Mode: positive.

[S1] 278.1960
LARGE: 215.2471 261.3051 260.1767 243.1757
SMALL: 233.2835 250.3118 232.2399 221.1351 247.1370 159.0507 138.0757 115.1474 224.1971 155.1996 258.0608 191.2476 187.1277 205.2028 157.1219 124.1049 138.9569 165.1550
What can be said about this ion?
Tentative composition C13H28NO5+. Another ion of the same compound would help confirm this. Much of the strong signal is not assigned to this ion. It comes off at 4.0 min.

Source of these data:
Sample origin: Homo sapiens
Instrument: LTQ Orbitrap Velos
Method: lipidomics, positive mode
Time: 12 hours
Treatment: MERS-CoV expressing RFP infection
Material: Calu-3 2B4 cells
Study: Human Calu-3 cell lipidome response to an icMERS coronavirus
